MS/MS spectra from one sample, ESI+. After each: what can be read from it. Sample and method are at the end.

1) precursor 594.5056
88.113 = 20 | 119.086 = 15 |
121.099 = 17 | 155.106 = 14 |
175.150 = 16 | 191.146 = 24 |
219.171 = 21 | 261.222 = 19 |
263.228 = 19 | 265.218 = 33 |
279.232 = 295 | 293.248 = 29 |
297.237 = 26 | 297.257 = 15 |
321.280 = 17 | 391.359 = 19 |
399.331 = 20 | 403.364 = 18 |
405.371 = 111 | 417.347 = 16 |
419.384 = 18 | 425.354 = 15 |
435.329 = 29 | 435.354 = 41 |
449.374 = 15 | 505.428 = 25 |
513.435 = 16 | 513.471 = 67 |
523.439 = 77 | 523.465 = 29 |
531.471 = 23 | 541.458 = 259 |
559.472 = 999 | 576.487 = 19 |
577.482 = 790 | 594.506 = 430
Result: C36H68NO5+; most likely C36H64O5 as [M+NH4]+. No structure assigned. Estimated probability 0.85. Eluted at 210 s.
Peaks:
279.232: C18H31O2+
405.371: C27H49O2+ loss of C9H19NO3
513.471: C35H61O2+ loss of CH7NO3
559.472: C36H63O4+ loss of H2O + NH3
577.482: C36H65O5+ loss of NH3
594.506: C36H68NO5+ (precursor)

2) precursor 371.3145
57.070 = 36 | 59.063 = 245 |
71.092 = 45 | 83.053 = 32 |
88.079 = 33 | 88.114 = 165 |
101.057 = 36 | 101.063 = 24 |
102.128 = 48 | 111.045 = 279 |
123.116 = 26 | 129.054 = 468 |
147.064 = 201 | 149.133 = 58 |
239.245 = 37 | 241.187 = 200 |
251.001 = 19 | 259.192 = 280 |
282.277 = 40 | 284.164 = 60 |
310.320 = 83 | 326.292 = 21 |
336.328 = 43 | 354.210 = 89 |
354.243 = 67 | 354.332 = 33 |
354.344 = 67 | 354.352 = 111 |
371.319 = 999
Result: The ion is C22H43O4+. A better scan would help confirm this. Eluted at 206 s.

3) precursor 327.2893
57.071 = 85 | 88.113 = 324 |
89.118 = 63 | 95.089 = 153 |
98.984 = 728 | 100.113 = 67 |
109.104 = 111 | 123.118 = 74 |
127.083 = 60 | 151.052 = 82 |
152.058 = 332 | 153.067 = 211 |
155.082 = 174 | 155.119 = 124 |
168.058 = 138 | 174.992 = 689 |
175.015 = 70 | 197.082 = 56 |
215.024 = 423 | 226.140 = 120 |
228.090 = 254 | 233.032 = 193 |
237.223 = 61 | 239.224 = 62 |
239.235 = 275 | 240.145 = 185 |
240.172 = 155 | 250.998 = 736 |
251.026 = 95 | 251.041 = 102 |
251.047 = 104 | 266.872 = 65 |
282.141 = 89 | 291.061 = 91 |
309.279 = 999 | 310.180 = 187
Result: Best ion formula, uncertain: C20H39O3+. This spectrum alone may not be enough to confirm it. Eluted at 221 s.

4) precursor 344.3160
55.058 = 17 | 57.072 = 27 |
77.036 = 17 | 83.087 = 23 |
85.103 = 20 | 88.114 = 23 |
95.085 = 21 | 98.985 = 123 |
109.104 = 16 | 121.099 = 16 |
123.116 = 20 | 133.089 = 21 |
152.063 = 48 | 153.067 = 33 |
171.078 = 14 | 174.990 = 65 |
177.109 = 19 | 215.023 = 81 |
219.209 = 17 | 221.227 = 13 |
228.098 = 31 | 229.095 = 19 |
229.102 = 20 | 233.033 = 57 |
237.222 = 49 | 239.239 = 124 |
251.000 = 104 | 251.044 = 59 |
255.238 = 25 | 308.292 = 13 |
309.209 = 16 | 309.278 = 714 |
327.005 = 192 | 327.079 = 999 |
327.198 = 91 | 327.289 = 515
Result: Best ion formula, uncertain: C20H42NO3+. Eluted at 221 s.

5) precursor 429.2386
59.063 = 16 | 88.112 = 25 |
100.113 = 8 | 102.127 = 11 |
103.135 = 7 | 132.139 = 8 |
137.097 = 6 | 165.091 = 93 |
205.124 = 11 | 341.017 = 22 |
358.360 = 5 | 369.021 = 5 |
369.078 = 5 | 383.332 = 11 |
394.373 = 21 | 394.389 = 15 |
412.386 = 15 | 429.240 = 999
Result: Fragments with one fitting formula: 137.097 C9H13O+, 132.139 C7H18NO+, 102.127 C6H16N+, 100.113 C6H14N+, 88.112 C5H14N+. Ranked ion formulas (unconfirmed): C24H33N2O5+ (score 0.15, explains 46%). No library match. Eluted at 215 s.

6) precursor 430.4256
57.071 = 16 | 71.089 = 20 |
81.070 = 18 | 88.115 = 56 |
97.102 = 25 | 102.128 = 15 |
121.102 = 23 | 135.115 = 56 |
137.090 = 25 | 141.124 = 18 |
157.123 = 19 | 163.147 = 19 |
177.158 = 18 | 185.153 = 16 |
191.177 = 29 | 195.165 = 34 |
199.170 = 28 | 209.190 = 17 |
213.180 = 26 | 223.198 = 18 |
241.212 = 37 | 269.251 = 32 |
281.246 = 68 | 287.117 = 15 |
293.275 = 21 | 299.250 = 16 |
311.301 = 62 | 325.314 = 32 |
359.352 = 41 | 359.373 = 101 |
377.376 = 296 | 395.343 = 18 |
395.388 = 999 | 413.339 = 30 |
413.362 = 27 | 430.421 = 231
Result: C26H56NO3+; most likely C26H52O3 as [M+NH4]+. No structure assigned. Likely class: Fatty Acyls. A better scan would help confirm this. Estimated probability 0.88. Eluted at 222 s.
Possible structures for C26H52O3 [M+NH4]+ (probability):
18-hydroxyhexacosanoic acid, CCCCCCCCC(O)CCCCCCCCCCCCCCCCC(=O)O, p=0.05
17-hydroxyhexacosanoic acid, CCCCCCCCCC(O)CCCCCCCCCCCCCCCC(=O)O, p=0.04
16-hydroxyhexacosanoic acid, CCCCCCCCCCC(O)CCCCCCCCCCCCCCC(=O)O, p=0.04
20-hydroxyhexacosanoic acid, CCCCCCC(O)CCCCCCCCCCCCCCCCCCC(=O)O, p=0.04
9-hydroxyhexacosanoic acid, CCCCCCCCCCCCCCCCCC(O)CCCCCCCC(=O)O, p=0.04
something else, p=0.79
Peaks:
359.352: C22H47O3+ loss of C4H9N
377.376: C26H49O+ loss of 2 H2O + NH3
395.388: C26H51O2+ loss of H2O + NH3
430.421: C26H56NO3+ (precursor)

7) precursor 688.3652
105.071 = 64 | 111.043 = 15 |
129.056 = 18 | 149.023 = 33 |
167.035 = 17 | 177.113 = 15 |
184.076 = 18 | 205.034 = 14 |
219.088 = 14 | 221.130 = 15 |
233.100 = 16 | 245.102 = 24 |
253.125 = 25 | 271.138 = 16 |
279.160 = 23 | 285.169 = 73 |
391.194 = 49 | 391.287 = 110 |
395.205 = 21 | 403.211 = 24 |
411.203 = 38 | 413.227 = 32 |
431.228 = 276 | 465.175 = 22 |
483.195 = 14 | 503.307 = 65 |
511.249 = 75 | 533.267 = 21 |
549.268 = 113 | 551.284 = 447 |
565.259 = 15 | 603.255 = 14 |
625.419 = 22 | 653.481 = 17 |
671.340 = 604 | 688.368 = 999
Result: Losses from the precursor: NH3 to 671.340. Ranked ion formulas (unconfirmed): C41H51FNO7+ (score 0.11, explains 97%). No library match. Eluted at 218 s.

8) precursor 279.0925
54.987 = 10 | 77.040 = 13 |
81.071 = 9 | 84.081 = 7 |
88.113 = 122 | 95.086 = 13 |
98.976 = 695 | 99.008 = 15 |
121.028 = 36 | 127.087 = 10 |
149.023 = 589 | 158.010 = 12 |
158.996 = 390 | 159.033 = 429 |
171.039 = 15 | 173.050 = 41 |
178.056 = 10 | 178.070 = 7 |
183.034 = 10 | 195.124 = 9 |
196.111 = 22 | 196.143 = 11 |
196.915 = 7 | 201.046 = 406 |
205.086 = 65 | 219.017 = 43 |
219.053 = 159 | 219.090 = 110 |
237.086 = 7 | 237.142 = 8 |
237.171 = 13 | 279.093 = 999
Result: The ion is C18H16OP+. Much of the strong signal is not assigned to this ion. Eluted at 208 s.

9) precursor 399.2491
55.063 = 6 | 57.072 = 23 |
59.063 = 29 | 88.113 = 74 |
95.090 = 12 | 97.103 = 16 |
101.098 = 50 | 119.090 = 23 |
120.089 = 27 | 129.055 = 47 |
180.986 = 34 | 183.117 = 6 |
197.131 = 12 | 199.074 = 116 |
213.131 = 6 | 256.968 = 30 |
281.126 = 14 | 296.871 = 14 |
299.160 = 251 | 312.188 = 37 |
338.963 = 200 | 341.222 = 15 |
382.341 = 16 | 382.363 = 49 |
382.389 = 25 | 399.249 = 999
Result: Likely Tri(butoxyethyl)phosphate, CCCCOCCOP(=O)(OCCOCCCC)OCCOCCCC (C18H39O7P, [M+H]+). Eluted at 206 s.

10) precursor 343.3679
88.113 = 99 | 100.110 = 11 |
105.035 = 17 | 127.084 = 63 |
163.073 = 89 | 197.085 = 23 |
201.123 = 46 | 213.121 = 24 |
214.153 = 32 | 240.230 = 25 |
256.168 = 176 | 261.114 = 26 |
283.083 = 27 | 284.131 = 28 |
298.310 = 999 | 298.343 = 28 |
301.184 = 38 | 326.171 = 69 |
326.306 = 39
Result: Losses from the precursor: C2H7N to 298.310. Fragments with one fitting formula: 88.113 C5H14N+. Ranked ion formulas (unconfirmed): C21H47N2O+ (score 0.12, explains 28%). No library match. Eluted at 219 s.

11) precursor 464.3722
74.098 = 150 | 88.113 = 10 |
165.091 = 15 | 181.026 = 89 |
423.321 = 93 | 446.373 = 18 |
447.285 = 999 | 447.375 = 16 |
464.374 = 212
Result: Best ion formula, uncertain: C28H50NO4+. A better scan would help confirm this. Much of the strong signal is not assigned to this ion. Eluted at 219 s.

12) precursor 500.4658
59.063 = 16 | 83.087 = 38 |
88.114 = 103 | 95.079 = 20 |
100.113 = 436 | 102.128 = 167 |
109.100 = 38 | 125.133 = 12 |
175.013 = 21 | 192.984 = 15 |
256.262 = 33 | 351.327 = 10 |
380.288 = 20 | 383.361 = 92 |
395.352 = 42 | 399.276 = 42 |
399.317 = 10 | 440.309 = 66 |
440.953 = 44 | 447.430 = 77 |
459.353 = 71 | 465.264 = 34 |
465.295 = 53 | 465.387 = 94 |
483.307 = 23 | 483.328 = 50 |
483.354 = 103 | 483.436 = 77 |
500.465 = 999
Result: Best ion formula, uncertain: C30H62NO4+. Eluted at 217 s.

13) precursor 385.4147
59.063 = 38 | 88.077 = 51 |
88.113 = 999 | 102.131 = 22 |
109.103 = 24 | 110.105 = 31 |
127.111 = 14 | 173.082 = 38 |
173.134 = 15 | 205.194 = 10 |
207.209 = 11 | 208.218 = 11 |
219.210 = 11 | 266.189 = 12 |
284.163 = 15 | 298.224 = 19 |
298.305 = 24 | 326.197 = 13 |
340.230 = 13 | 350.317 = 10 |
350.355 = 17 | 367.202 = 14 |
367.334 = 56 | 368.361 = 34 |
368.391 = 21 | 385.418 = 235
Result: Fragments with one fitting formula: 88.113 C5H14N+. Ranked ion formulas (unconfirmed): C24H53N2O+ (score 0.27, explains 35%). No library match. Eluted at 216 s.

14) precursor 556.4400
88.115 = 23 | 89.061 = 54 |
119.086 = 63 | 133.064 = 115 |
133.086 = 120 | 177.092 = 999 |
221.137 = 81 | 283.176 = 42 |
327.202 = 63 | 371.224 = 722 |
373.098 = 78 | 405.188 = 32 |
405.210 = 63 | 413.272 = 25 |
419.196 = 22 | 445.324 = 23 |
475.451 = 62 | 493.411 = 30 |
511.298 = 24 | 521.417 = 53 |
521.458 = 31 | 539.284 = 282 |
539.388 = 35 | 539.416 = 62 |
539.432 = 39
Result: Fragments with one fitting formula: 119.086 C9H11+, 89.061 C4H9O2+. No formula scored well. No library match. Eluted at 212 s.

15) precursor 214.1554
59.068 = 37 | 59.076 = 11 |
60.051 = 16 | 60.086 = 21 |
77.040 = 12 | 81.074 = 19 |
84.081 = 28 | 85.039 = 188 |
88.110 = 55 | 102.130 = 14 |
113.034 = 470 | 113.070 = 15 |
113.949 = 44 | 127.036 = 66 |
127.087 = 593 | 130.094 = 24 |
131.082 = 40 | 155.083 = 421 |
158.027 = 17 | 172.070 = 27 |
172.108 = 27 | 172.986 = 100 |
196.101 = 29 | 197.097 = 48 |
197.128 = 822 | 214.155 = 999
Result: Best ion formula, uncertain: C10H20N3O2+. Estimated probability 0.74. Eluted at 208 s.
Peaks:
85.039: C3H5N2O+ loss of C7H15NO
113.034: C4H5N2O2+ loss of C6H15N
127.087: C6H11N2O+ loss of C4H9NO
131.082: C5H11N2O2+ loss of C5H9N
197.128: C10H17N2O2+ loss of NH3
214.155: C10H20N3O2+ (precursor)

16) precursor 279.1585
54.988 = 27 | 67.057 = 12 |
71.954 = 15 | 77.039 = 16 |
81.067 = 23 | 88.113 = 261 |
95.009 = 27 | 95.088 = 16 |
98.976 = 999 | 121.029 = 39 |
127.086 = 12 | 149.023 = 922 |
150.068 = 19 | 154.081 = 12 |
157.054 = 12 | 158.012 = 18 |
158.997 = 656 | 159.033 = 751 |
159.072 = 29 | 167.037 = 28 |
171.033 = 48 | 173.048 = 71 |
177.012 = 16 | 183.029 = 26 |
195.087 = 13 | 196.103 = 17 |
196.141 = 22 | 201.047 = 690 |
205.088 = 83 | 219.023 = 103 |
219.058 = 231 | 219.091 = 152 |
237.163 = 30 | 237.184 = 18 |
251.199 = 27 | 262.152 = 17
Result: Best ion formula, uncertain: C16H23O4+. May be an in-source fragment. Much of the strong signal is not assigned to this ion. Eluted at 218 s.

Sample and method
Study design: Plasma untargeted metabolomics and lipidomics of scleroderma patients at low or high risk of pulmonary arterial hypertension (PAH) compared with healthy controls. High-risk patients underwent catheterization and were classed as normal, borderline or PAH. Blood was drawn at rest and at peak exercise.
Run type: pooled QC
Method: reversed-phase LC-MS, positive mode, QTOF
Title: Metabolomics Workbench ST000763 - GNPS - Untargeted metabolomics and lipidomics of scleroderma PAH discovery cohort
